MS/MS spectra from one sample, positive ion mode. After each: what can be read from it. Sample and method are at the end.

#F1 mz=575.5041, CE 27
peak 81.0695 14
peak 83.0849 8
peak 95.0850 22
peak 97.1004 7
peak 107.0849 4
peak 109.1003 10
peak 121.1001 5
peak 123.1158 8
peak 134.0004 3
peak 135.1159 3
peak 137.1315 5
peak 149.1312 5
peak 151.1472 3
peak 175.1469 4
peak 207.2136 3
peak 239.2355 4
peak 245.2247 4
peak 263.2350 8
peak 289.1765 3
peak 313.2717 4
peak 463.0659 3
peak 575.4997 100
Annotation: Likely formula C37H68O5 ([M+H-H2O]+, ion C37H67O4+). Likely class: Glycerolipids. A better scan would help confirm this. Estimated probability 0.89. Elutes at 905 s.

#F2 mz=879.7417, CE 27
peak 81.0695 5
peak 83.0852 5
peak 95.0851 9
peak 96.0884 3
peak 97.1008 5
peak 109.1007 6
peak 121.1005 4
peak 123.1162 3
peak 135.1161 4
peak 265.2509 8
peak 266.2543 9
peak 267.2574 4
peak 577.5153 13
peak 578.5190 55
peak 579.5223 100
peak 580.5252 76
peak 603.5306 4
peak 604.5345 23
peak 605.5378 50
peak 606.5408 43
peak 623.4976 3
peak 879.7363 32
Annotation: Ion formula probably C55H100NaO6+. This spectrum alone may not be enough to confirm it. The spectrum may be mixed. Elutes at 904 s.

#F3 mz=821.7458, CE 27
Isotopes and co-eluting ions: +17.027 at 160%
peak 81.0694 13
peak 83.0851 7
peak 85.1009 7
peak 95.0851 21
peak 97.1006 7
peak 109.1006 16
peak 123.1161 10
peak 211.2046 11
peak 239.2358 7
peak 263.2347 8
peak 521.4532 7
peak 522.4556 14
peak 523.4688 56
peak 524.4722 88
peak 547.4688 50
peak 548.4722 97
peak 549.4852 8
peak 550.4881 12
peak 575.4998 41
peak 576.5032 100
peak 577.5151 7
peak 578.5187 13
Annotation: Ion formula probably C51H98NO6+. Elutes at 903 s.

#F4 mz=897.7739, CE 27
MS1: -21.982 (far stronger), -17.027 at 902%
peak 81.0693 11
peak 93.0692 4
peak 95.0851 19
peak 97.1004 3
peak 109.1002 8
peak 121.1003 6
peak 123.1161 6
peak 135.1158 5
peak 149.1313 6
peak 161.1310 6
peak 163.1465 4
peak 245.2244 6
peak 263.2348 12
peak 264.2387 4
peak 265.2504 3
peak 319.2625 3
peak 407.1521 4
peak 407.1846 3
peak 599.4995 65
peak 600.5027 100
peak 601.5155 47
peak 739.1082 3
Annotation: Ion formula probably C57H102NO6+. Elutes at 903 s.

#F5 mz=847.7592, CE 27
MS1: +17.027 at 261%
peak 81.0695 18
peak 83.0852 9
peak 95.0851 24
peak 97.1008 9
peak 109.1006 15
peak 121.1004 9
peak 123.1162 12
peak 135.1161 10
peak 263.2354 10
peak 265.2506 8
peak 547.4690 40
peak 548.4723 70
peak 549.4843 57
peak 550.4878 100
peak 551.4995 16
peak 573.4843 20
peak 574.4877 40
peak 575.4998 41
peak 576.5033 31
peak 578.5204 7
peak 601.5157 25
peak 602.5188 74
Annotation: Ion formula probably C53H100NO6+. Elutes at 903 s.

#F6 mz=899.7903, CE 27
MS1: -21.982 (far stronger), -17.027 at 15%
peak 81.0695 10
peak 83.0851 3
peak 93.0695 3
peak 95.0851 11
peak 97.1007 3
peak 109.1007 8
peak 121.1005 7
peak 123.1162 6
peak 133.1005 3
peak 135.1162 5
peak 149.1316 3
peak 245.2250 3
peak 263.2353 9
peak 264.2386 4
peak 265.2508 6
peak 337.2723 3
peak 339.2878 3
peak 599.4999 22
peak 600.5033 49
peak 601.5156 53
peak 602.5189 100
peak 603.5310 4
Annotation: Ion formula probably C57H104NO6+. Elutes at 904 s.

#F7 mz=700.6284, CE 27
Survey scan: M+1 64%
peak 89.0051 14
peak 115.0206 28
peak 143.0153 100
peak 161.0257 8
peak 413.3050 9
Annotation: Ion formula probably C42H86NO4S+. Estimated probability 0.58. Elutes at 905 s.
Structure candidates for C42H82O4S [M+NH4]+, most likely first: CC(C)CCCCCCCCCCCCCCCOC(=O)CCSCCC(=O)OCCCCCCCCCCCCCCCC(C)C (0.20) | octadecyl 3-(3-octadecoxy-3-oxopropyl)sulfanylpropanoate, CCCCCCCCCCCCCCCCCCOC(=O)CCSCCC(=O)OCCCCCCCCCCCCCCCCCC (0.11) | CCCCCCCCC(CCCCCCCC)COC(=O)CCSCCC(=O)OCC(CCCCCCCC)CCCCCCCC (0.07) | something else (0.62)

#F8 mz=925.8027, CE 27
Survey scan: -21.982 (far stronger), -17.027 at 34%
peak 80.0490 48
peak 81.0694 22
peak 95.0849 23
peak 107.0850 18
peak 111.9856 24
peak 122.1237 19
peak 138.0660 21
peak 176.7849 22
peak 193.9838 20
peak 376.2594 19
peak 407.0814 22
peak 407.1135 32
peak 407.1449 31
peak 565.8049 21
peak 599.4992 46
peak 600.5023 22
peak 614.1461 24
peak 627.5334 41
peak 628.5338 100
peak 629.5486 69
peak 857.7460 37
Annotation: Composition C59H106NO6+; not identified further. The selected precursor is its M+1 isotope peak. Estimated probability 0.90. Elutes at 904 s.

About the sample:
Source: Helicoverpa armigera
Acquired on: Thermo Fusion Tribrid Orbitrap
Time: early response (0.5-6 h)
Material: whole larvae
Medium: artificial diet
Method: positive mode
Treatment: artificial diet (control)
This injection: sample source: Early
Data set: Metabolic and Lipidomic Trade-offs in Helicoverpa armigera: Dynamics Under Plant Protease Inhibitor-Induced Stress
